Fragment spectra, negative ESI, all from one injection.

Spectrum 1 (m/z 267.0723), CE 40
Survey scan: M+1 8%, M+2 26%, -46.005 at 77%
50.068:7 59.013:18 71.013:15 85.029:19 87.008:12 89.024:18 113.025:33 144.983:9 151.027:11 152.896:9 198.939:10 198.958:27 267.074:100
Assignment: Precursor loses C6H12O6 to 87.008. Eluted at 1.9 min.

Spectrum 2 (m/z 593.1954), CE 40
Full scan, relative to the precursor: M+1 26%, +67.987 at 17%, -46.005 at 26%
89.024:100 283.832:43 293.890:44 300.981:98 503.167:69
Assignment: Best ion formula, uncertain: C21H37O19-. A better scan would help confirm this. (p = 0.75). Eluted at 1.9 min.
Peak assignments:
  89.024 = C3H5O3-

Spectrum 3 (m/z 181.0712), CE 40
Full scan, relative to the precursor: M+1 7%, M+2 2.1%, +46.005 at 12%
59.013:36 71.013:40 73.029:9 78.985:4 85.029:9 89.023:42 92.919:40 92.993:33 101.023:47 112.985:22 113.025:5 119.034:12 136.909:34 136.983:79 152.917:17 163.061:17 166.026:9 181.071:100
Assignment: The ion is C6H13O6-. Eluted at 2.0 min.

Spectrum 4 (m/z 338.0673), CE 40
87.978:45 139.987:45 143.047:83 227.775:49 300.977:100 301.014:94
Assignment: Reads as inorganic or metal-containing ion. (p = 0.65). Eluted at 1.9 min.

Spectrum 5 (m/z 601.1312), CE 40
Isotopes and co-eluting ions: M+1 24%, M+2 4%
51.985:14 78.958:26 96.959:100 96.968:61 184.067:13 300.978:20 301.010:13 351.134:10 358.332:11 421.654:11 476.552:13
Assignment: Reads as inorganic or metal-containing ion. A better scan would help confirm this. (p = 0.78). Eluted at 1.9 min.

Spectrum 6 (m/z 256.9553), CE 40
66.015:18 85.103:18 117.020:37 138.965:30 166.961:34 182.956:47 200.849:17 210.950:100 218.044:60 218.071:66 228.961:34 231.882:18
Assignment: Reads as inorganic or metal-containing ion. A better scan would help confirm this. (p = 0.78) The spectrum may be mixed. Eluted at 1.9 min.

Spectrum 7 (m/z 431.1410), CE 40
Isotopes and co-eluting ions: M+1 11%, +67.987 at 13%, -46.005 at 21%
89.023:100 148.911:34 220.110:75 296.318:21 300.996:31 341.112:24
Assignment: Best ion formula, uncertain: C15H27O14-. This ion alone may not settle the call. (p = 0.65). Eluted at 2.0 min.
Peak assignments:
  220.110 = C13H16O3-•
  89.023 = C3H5O3-

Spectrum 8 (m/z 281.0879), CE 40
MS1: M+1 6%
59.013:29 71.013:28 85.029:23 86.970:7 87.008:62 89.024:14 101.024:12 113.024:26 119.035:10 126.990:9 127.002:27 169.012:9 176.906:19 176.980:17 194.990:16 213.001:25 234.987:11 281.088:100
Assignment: Precursor loses C6H10O5 to 119.035, C6H12O6 to 101.024. Eluted at 1.9 min.

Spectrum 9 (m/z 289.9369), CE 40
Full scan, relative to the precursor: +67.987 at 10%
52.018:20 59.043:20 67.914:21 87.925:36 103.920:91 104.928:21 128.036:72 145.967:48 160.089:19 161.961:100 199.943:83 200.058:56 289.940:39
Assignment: Reads as inorganic or metal-containing ion. (p = 0.80). Eluted at 2.0 min.

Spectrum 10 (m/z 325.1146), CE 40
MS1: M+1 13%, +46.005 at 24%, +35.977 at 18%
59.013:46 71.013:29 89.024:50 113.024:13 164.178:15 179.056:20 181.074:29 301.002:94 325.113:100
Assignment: Best ion formula, uncertain: C12H21O10-. Eluted at 1.9 min.

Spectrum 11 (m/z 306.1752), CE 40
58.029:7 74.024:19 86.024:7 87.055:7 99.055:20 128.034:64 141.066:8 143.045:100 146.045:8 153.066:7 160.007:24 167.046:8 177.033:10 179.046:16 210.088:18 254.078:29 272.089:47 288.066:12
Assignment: No annotation. The spectrum may be mixed. Eluted at 2.0 min.

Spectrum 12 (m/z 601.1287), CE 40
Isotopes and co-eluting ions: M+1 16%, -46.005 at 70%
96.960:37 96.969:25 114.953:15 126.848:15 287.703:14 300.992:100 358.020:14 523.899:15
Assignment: Reads as inorganic or metal-containing ion. (p = 0.65). Eluted at 2.0 min.

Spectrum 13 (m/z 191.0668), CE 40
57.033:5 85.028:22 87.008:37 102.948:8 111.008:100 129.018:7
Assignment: Best ion formula, uncertain: C6H11N2O5-. (p = 0.80) The spectrum may be mixed. Eluted at 2.0 min.
Peak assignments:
  129.018 = C5H5O4-
  111.008 = C5H3O3-
  87.008 = C3H3O3-
  85.028 = C4H5O2-
  57.033 = C3H5O-

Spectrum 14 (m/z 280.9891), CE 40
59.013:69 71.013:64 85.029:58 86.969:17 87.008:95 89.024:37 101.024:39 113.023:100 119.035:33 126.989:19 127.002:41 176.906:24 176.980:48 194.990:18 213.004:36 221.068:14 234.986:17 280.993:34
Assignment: No annotation. The spectrum may be mixed. Eluted at 1.9 min.

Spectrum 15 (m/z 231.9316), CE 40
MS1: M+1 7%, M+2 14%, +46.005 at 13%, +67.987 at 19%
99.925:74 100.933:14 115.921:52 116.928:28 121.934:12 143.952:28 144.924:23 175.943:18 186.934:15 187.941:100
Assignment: Reads as inorganic or metal-containing ion. (p = 0.80). Eluted at 1.9 min.

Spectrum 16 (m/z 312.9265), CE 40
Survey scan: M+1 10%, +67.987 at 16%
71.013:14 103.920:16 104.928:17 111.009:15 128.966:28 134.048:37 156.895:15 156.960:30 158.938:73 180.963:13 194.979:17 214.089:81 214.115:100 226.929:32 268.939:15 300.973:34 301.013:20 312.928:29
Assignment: Reads as inorganic or metal-containing ion. A better scan would help confirm this. (p = 0.78). Eluted at 2.0 min.

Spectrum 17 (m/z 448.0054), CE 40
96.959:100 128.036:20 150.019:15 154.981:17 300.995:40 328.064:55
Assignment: Reads as inorganic or metal-containing ion. A better scan would help confirm this. (p = 0.78). Eluted at 2.0 min.

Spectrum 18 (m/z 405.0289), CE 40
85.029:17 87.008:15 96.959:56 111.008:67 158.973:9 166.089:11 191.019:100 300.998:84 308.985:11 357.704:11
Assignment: Ranked ion formulas (unconfirmed): C18H13O9S- (83% of fragment height). If right, neutral C18H14O9S, [M-H]-. Under C18H13O9S-: assigned ions: 191.019 C6H7O7-, 111.008 C5H3O3-, 96.959 HO4S-, 87.008 C3H3O3-, 85.029 C4H5O2-. Eluted at 1.9 min.

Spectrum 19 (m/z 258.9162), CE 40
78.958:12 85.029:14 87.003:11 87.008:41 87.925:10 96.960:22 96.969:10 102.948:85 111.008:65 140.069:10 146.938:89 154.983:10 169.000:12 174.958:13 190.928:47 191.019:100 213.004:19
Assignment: Reads as inorganic or metal-containing ion. (p = 0.80) The spectrum may be mixed. Eluted at 2.0 min.

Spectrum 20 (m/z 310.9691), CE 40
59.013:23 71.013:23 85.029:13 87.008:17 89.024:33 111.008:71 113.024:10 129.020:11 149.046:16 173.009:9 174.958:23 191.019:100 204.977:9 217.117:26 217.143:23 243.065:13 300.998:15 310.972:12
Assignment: No confident match or formula. The spectrum may be mixed. Eluted at 1.9 min.

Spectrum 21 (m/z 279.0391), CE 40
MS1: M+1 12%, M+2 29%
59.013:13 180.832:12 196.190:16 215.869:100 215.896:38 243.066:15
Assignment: Reads as inorganic or metal-containing ion. (p = 0.65). Eluted at 1.9 min.

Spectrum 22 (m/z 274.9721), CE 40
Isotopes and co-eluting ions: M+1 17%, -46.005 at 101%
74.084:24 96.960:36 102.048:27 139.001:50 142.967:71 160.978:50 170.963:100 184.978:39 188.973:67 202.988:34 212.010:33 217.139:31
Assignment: Reads as inorganic or metal-containing ion. (p = 0.80). Eluted at 1.9 min.

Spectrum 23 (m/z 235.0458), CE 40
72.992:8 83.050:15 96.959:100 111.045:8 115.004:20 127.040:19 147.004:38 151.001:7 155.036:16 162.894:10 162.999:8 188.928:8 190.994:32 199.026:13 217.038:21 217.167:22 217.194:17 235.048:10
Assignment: Best ion formula, uncertain: C8H11O8-. A better scan would help confirm this. Much of the strong signal is not assigned to this ion. The spectrum may be mixed. Eluted at 2.0 min.

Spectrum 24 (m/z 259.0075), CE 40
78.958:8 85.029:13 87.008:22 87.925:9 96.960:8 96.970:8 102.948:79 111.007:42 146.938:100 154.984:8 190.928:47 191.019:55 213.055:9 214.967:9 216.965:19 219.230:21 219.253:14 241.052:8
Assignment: The ion is C7H8NaO9-. This ion alone may not settle the call. Much of the strong signal is not assigned to this ion. The spectrum may be mixed. Eluted at 2.0 min.

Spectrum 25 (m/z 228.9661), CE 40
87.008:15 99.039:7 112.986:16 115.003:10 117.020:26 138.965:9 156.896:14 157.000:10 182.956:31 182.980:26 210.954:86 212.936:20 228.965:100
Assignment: Reads as inorganic or metal-containing ion. (p = 0.80) The spectrum may be mixed. Eluted at 1.9 min.

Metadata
Organism: Triticum aestivum
Mass spectrometer: Thermo Q Exactive HF-X Orbitrap
Study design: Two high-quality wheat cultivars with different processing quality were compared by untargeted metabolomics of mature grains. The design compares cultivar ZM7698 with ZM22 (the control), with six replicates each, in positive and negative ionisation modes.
Method: negative polarity, C18
Extract: 80% methanol
Material: grain
Strain: Zhengmai 7698
This injection: cultivar: ZM7698
Title: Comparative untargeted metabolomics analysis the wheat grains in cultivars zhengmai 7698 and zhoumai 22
